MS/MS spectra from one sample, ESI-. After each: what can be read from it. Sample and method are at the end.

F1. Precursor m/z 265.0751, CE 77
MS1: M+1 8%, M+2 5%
m/z: 178.1857; Int: 27 | m/z: 162.7984; Int: 25 | m/z: 96.9605; Int: 36 HO4S- (C10H16O2 lost) | m/z: 77.0705; Int: 27 | m/z: 59.0140; Int: 100 C2H3O2-
Which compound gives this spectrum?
Tentative composition C10H17O6S-. It comes off at 15.4 min.

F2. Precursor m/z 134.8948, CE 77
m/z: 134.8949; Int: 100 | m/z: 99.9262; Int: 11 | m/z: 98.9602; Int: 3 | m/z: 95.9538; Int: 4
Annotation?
Reads as inorganic or metal-containing ion. This scan alone may not settle the call. It comes off at 15.3 min.

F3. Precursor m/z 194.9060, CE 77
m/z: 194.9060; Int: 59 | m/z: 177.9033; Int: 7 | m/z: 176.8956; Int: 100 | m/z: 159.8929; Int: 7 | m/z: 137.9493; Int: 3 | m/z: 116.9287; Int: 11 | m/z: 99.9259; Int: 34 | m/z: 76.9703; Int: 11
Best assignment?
Reads as inorganic or metal-containing ion. It comes off at 15.3 min.

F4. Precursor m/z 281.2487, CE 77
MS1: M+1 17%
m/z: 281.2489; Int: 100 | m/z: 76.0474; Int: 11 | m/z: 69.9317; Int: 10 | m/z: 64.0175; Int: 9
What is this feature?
The ion is C18H33O2-. It comes off at 15.3 min.

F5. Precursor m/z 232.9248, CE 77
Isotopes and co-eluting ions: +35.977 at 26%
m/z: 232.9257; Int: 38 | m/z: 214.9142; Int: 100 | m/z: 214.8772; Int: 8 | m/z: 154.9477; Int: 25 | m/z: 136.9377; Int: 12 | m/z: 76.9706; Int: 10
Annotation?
Reads as inorganic or metal-containing ion. It comes off at 15.4 min.

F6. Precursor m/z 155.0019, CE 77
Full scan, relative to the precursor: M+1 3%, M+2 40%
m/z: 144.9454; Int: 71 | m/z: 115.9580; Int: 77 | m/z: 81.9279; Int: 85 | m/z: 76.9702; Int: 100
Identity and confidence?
Tentative composition C3H7O5S-. This scan alone may not settle the call. It comes off at 15.4 min.

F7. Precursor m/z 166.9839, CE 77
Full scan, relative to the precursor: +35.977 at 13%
m/z: 166.9845; Int: 63 precursor | m/z: 148.9741; Int: 100 C4H5O2S2- (H2O lost) | m/z: 76.9702; Int: 45 CHO2S- (C3H6OS lost) | m/z: 60.0486; Int: 16
Identity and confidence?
Tentative composition C4H7O3S2-. This scan alone may not settle the call. It comes off at 15.3 min.

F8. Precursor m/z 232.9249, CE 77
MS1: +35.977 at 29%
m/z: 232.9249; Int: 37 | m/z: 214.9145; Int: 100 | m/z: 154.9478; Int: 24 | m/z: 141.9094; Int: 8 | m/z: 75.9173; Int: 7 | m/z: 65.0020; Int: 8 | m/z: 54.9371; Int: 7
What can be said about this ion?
Reads as inorganic or metal-containing ion. It comes off at 15.4 min.

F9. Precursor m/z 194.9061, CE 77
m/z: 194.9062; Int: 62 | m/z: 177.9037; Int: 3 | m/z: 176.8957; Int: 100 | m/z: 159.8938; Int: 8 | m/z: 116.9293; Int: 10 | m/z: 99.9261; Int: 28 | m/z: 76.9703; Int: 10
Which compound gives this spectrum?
Reads as inorganic or metal-containing ion. It comes off at 15.4 min.

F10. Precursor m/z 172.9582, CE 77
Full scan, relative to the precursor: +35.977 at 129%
m/z: 172.9581; Int: 5 precursor | m/z: 170.9887; Int: 4 | m/z: 154.9477; Int: 100 C2H3O4S2- (H2O lost) | m/z: 136.9368; Int: 5 C2HO3S2- (2 H2O lost) | m/z: 97.1294; Int: 4 | m/z: 76.9701; Int: 26 CHO2S- (CH4O3S lost) | m/z: 45.0643; Int: 5
What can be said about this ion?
Tentative composition C2H5O5S2-. This scan alone may not settle the call. It comes off at 15.4 min.

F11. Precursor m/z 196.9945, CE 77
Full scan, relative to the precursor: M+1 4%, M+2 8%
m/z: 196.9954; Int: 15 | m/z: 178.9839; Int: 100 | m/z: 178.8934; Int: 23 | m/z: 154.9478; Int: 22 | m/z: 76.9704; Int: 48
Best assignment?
Reads as inorganic or metal-containing ion. It comes off at 15.3 min.

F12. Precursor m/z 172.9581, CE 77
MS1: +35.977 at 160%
m/z: 172.9576; Int: 6 precursor | m/z: 154.9476; Int: 100 C2H3O4S2- (H2O lost) | m/z: 136.9377; Int: 5 C2HO3S2- (2 H2O lost) | m/z: 103.0845; Int: 3 | m/z: 95.0537; Int: 4 | m/z: 76.9701; Int: 25 CHO2S- (CH4O3S lost)
Identity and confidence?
Tentative composition C2H5O5S2-. This scan alone may not settle the call. It comes off at 15.4 min.

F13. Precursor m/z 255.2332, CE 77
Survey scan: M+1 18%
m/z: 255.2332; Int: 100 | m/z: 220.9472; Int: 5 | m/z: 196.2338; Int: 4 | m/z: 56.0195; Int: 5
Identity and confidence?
The ion is C16H31O2-. It comes off at 15.3 min.

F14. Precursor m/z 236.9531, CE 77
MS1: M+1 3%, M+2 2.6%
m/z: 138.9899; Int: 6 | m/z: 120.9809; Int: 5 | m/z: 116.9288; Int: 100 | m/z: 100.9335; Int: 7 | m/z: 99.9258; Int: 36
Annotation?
Reads as inorganic or metal-containing ion. This scan alone may not settle the call. It comes off at 15.4 min.

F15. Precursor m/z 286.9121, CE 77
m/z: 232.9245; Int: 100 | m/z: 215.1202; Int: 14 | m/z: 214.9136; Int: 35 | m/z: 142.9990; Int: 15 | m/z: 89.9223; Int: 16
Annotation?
Reads as inorganic or metal-containing ion. It comes off at 15.3 min.

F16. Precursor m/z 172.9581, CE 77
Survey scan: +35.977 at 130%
m/z: 154.9477; Int: 100 C2H3O4S2- (H2O lost) | m/z: 136.9378; Int: 5 C2HO3S2- (2 H2O lost) | m/z: 76.9701; Int: 23 CHO2S- (CH4O3S lost) | m/z: 54.9161; Int: 3
What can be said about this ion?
Tentative composition C2H5O5S2-. This scan alone may not settle the call. It comes off at 15.3 min.

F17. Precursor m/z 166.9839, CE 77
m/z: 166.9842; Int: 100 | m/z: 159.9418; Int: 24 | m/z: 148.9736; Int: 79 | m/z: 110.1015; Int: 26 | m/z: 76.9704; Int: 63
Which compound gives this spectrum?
Reads as inorganic or metal-containing ion. It comes off at 15.4 min.

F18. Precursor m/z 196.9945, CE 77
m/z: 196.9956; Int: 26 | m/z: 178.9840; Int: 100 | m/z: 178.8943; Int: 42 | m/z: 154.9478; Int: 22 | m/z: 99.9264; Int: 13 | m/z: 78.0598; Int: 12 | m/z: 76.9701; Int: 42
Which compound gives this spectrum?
Reads as inorganic or metal-containing ion. It comes off at 15.4 min.

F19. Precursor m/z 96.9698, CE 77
m/z: 96.9700; Int: 31 precursor | m/z: 79.9574; Int: 8 | m/z: 78.9592; Int: 100 CClO2- (H2O lost)
Which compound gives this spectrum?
Tentative composition CH2ClO3-. This scan alone may not settle the call. It comes off at 15.4 min.
Chance of each structure for CH3ClO3 [M-H]-: chloromethanetriol, OC(O)(O)Cl (0.21); something else (0.79)

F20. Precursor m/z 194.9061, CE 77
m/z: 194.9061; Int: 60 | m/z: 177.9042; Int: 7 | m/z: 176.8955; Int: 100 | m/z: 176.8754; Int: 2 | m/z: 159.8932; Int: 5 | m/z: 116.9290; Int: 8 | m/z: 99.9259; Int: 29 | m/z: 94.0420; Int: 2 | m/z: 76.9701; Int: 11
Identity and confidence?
Reads as inorganic or metal-containing ion. It comes off at 15.4 min.

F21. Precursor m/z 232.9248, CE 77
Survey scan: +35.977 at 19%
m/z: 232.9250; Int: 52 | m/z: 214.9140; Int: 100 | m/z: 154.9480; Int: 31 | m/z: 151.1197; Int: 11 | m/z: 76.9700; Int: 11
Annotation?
Reads as inorganic or metal-containing ion. It comes off at 15.3 min.

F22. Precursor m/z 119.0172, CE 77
m/z: 119.0172; Int: 100 precursor | m/z: 101.0067; Int: 8 C4H5OS- (H2O lost) | m/z: 78.8793; Int: 6 | m/z: 76.9702; Int: 72 CHO2S- (C3H6 lost) | m/z: 60.9755; Int: 14 CHOS- (C3H6O lost) | m/z: 59.9677; Int: 8
Best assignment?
Tentative composition C4H7O2S-. Likely class: Sulfonyls. It comes off at 15.4 min.

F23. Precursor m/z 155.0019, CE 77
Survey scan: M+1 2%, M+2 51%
m/z: 76.9702; Int: 100 CHO2S- (C2H6O3 lost) | m/z: 53.0075; Int: 59 | m/z: 51.0092; Int: 59 H3O3- (C3H4O2S lost)
Identity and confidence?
Tentative composition C3H7O5S-. It comes off at 15.3 min.
Chance of each structure for C3H8O5S [M-H]-: methyl 2,2-dihydroxyethanesulfonate, COS(=O)(=O)CC(O)O (0.14); 1-hydroxypropyl hydrogen sulfate, CCC(O)OS(=O)(=O)O (0.03); 2-hydroxypropan-2-yl hydrogen sulfate, CC(C)(O)OS(=O)(=O)O (0.03); something else (0.80)

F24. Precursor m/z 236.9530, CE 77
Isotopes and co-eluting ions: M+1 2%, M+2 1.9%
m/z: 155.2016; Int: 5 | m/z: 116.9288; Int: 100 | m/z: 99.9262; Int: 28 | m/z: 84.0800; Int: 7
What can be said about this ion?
Reads as inorganic or metal-containing ion. It comes off at 15.3 min.

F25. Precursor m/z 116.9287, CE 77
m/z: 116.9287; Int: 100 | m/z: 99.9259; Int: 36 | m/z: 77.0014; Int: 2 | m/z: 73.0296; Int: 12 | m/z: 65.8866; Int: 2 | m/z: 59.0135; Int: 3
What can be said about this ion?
Unknown. It comes off at 15.4 min.

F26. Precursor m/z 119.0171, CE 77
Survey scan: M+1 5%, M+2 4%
m/z: 119.0171; Int: 100 precursor | m/z: 76.9702; Int: 74 CHO2S- (C3H6 lost) | m/z: 61.0788; Int: 5 | m/z: 60.9756; Int: 14 CHOS- (C3H6O lost) | m/z: 59.9674; Int: 6
What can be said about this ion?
Tentative composition C4H7O2S-. Likely class: Sulfonyls. It comes off at 15.3 min.

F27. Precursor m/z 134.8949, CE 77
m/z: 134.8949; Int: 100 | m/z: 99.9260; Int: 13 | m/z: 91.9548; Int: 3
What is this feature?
Reads as inorganic or metal-containing ion. This scan alone may not settle the call. It comes off at 15.4 min.

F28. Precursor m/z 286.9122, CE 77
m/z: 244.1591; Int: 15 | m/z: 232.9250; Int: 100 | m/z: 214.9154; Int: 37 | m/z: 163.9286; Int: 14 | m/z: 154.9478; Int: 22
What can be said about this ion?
Reads as inorganic or metal-containing ion. It comes off at 15.4 min.

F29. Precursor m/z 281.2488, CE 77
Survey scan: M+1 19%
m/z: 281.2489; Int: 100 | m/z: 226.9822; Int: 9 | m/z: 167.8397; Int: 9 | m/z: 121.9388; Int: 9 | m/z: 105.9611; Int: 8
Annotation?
The ion is C18H33O2-. It comes off at 15.4 min.

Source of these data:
Species: Escherichia coli
Mass spectrometer: Thermo Orbitrap Exploris 240
Dose: 4x MIC
Material: bacterial cell pellet
Strain: clinical isolate
Time: 0 h
Dataset: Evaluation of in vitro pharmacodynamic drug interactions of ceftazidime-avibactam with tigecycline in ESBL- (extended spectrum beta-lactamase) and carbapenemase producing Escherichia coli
